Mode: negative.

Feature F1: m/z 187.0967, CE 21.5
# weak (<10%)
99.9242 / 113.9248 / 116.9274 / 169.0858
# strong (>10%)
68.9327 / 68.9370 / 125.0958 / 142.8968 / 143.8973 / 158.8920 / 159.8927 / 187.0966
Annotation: Reads as inorganic or metal-containing ion. A better scan would help confirm this. Estimated probability 0.78. It comes off at 1496 s.

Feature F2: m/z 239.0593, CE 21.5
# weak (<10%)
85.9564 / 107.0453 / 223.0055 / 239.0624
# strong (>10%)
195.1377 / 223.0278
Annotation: Tentative formulas, best first: C8H15O6S- (50% of fragment height); C11H12ClN2O2- (50% of fragment height). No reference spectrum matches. It comes off at 1504 s.

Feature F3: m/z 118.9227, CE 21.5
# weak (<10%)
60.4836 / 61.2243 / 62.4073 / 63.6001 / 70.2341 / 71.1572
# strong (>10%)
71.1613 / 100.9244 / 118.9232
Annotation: Reads as inorganic or metal-containing ion. A better scan would help confirm this. Estimated probability 0.78. The spectrum may be mixed. It comes off at 1501 s.

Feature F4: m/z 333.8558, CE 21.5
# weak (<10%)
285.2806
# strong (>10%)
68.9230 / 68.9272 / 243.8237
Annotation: Reads as inorganic or metal-containing ion. Estimated probability 0.65. It comes off at 1496 s.

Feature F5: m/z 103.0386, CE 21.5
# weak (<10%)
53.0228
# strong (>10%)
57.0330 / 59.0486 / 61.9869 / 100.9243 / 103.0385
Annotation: Mass differences fit CO2 to 59.0486, CH2O2 to 57.0330. No formula scored well. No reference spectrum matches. It comes off at 1497 s.

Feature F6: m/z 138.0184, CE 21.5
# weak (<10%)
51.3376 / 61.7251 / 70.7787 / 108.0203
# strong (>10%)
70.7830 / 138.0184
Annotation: Reads as inorganic or metal-containing ion. A better scan would help confirm this. Estimated probability 0.78. It comes off at 1493 s.

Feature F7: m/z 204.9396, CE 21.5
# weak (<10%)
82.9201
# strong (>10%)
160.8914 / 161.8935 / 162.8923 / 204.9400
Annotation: Reads as inorganic or metal-containing ion. A better scan would help confirm this. Estimated probability 0.78. It comes off at 1500 s.

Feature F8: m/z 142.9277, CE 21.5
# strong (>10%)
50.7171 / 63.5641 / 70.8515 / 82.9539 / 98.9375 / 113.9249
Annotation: Reads as inorganic or metal-containing ion. A better scan would help confirm this. Estimated probability 0.78. It comes off at 1499 s.

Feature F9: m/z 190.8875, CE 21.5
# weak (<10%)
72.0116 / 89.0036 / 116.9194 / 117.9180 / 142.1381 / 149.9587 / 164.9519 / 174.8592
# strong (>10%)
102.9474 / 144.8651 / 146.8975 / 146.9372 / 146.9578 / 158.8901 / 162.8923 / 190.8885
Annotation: Reads as inorganic or metal-containing ion. Estimated probability 0.80. The spectrum may be mixed. It comes off at 1510 s.

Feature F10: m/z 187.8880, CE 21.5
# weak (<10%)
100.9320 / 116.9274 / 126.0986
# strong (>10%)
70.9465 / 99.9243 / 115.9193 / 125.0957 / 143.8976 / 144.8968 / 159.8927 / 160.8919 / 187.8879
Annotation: Reads as inorganic or metal-containing ion. Estimated probability 0.80. It comes off at 1510 s.

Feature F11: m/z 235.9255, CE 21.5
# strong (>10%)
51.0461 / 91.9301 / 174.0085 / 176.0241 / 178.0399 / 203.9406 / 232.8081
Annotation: Reads as inorganic or metal-containing ion. A better scan would help confirm this. Estimated probability 0.78. The spectrum may be mixed. It comes off at 1492 s.

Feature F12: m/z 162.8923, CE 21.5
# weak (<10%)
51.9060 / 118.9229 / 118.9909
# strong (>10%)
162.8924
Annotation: Reads as inorganic or metal-containing ion. A better scan would help confirm this. Estimated probability 0.78. It comes off at 1510 s.

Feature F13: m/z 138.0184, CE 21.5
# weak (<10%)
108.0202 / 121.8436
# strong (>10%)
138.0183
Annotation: Reads as inorganic or metal-containing ion. A better scan would help confirm this. Estimated probability 0.78. It comes off at 1504 s.

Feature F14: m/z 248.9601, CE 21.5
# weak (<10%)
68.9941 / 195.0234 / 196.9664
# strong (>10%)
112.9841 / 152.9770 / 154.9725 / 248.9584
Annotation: Reads as inorganic or metal-containing ion. Estimated probability 0.80. It comes off at 1493 s.

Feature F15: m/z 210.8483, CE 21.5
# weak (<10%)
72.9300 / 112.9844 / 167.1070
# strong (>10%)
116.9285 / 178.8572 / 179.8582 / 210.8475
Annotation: Reads as inorganic or metal-containing ion. Estimated probability 0.80. It comes off at 1500 s.

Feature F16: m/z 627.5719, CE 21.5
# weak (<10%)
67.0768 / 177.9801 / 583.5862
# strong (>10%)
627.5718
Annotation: Tentative composition C42H75O3-. A better scan would help confirm this. It comes off at 1496 s.

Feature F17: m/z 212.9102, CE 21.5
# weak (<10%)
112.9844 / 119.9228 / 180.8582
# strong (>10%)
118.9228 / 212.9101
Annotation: Reads as inorganic or metal-containing ion. Estimated probability 0.80. It comes off at 1497 s.

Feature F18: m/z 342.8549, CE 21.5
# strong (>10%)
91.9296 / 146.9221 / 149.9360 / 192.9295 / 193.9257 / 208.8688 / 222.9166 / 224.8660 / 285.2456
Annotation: Reads as inorganic or metal-containing ion. Estimated probability 0.80. It comes off at 1510 s.

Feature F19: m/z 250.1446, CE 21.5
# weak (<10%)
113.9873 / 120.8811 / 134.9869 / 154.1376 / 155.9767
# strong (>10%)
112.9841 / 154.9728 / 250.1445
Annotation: Reads as inorganic or metal-containing ion. A better scan would help confirm this. Estimated probability 0.78. It comes off at 1496 s.

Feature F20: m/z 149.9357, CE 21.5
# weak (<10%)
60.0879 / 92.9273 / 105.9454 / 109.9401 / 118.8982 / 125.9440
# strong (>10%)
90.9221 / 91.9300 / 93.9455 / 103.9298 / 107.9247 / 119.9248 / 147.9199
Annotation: Reads as inorganic or metal-containing ion. Estimated probability 0.80. It comes off at 1509 s.

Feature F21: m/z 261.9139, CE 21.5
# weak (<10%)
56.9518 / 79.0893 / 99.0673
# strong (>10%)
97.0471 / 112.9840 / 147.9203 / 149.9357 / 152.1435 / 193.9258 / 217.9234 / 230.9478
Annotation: Reads as inorganic or metal-containing ion. Estimated probability 0.80. It comes off at 1493 s.

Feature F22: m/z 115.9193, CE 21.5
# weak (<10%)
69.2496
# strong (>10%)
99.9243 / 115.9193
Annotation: Reads as inorganic or metal-containing ion. A better scan would help confirm this. Estimated probability 0.78. It comes off at 1498 s.

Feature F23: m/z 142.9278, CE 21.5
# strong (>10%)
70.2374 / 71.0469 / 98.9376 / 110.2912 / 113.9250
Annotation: Reads as inorganic or metal-containing ion. A better scan would help confirm this. Estimated probability 0.78. It comes off at 1509 s.

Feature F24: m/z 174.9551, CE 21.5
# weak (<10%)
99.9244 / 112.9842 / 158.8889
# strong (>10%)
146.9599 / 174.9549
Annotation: Tentative composition C4ClN2O4-. Estimated probability 0.63. It comes off at 1495 s.
Ranked candidates for C4HClN2O4 [M-H]-: 1-chloro-1,3-diazinane-2,4,5,6-tetrone, O=C1NC(=O)N(Cl)C(=O)C1=O: 0.13; O=C1NC(=O)C(=O)N(Cl)C1=O (in silico): 0.09; something else: 0.78
Peak assignments: 146.9599 C3ClN2O3- (loss of CO); 174.9549 C4ClN2O4- (precursor)

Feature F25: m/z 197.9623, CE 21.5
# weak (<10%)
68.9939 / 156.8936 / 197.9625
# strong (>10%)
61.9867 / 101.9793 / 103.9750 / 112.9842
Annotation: Reads as inorganic or metal-containing ion. Estimated probability 0.80. It comes off at 1494 s.

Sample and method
Source: Solanum lycopersicum
Instrument: Thermo Q Exactive Plus Orbitrap
Material: roots
Method: C30 reversed phase, negative mode
Extract: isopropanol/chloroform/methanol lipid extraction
Strain: Moneymaker
Treatment: control (no waterlogging)
This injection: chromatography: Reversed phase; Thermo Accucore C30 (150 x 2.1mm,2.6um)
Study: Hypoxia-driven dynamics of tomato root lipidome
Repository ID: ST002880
